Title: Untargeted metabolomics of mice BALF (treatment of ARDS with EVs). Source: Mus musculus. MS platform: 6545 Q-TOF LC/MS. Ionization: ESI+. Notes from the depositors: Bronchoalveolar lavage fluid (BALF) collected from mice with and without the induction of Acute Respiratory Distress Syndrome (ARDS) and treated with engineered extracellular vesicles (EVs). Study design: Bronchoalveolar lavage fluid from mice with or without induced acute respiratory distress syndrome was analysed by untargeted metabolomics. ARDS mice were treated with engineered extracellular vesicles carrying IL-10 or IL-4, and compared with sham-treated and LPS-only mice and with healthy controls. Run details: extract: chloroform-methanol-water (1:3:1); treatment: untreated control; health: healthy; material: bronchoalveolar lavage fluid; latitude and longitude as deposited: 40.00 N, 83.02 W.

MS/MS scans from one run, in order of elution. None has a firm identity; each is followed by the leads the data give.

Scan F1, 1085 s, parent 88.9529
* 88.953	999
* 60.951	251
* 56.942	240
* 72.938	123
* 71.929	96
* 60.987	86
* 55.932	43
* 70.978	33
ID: Likely inorganic or metal-containing ion.

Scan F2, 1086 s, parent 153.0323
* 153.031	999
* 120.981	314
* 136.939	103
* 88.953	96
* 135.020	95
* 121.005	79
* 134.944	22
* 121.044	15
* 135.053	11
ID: Neutral losses: H2O to 135.020, CH4O to 121.005.

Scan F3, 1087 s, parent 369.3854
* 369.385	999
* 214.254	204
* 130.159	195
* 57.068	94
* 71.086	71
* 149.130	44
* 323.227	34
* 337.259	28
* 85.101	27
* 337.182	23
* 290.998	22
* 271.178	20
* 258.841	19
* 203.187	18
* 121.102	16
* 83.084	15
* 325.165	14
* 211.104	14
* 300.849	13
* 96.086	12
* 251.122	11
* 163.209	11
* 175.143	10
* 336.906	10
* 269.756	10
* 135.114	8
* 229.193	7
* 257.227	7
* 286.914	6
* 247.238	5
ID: Tentative composition C23H49N2O+. A better scan would help confirm this.
Peak formulas, by exact mass: 369.385: C23H49N2O+ precursor | 214.254: C14H32N+ | 130.159: C8H20N+ | 121.102: C9H13+ | 85.101: C6H13+ | 71.086: C5H11+

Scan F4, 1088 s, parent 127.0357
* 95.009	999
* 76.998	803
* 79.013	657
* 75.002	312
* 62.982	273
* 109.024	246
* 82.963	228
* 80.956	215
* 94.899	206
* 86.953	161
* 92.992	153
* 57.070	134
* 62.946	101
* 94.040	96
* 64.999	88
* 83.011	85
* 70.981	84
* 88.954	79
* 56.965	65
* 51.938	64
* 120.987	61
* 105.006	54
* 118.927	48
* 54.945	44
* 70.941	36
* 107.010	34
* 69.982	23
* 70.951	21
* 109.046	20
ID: Probably not a sample metabolite as such: magnesium adduct ion, MgC3H7N2O2+.

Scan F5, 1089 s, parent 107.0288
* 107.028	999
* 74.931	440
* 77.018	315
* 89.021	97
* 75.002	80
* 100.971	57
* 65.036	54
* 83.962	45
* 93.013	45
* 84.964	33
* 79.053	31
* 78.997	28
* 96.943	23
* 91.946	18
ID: Neutral losses: CH2O to 77.018, CH4O to 75.002.

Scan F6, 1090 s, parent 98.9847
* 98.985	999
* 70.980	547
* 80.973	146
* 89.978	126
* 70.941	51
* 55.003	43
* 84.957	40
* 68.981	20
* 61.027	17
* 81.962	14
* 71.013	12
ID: Likely inorganic or metal-containing ion. A better scan would help confirm this.

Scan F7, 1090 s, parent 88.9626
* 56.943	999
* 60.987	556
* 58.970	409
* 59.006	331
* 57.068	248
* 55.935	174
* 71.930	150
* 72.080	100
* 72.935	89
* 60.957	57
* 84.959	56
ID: Likely inorganic or metal-containing ion. A better scan would help confirm this.

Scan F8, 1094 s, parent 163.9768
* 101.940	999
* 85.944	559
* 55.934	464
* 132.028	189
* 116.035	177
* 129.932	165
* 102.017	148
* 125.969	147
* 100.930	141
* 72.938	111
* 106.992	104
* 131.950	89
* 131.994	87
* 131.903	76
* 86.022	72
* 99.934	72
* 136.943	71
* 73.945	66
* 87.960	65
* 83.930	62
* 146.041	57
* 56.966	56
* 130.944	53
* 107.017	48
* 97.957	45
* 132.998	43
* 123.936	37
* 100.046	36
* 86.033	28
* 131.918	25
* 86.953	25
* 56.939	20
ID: Likely inorganic or metal-containing ion.

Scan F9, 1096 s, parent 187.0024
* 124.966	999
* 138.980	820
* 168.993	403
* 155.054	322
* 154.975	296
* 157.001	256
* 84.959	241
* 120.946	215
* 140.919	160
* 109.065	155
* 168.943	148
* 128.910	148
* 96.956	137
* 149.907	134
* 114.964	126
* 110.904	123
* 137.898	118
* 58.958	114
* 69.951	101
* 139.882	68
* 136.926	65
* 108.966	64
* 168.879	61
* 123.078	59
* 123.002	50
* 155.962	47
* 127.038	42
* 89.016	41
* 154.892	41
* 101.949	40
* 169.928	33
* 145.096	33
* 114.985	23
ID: Tentative composition C5H4ClN4O2+.

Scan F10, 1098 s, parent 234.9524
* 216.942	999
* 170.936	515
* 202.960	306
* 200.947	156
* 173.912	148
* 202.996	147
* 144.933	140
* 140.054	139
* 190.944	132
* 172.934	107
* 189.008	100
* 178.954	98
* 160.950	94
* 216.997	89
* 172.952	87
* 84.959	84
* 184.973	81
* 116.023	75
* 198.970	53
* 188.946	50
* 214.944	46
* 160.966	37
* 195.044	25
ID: Likely inorganic or metal-containing ion.

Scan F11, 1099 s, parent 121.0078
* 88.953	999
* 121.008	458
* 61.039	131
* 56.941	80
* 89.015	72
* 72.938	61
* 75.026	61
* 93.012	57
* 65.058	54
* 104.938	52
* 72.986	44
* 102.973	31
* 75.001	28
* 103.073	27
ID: Likely inorganic or metal-containing ion. A better scan would help confirm this.

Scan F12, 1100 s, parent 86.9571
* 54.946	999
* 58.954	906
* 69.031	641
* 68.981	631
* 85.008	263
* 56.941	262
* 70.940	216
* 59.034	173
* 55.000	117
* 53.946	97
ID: Likely inorganic or metal-containing ion.

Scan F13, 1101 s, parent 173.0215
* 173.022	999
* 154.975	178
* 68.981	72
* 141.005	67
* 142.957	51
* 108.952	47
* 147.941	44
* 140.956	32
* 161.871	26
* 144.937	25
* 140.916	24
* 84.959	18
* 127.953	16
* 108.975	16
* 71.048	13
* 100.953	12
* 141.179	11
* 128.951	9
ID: Likely inorganic or metal-containing ion.

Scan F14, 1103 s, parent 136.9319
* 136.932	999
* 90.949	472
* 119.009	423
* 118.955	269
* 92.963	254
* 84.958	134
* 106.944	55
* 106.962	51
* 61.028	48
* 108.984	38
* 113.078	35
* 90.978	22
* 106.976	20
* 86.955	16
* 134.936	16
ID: Likely inorganic or metal-containing ion.

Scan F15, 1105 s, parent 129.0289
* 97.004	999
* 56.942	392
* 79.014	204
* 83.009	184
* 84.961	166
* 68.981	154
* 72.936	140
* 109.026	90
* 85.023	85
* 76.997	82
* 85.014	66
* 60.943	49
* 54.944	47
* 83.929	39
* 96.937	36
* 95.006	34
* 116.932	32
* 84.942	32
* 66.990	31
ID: Likely inorganic or metal-containing ion. A better scan would help confirm this.

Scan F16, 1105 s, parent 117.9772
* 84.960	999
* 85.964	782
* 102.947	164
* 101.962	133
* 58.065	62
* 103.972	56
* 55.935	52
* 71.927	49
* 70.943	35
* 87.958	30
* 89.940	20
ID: Likely inorganic or metal-containing ion.
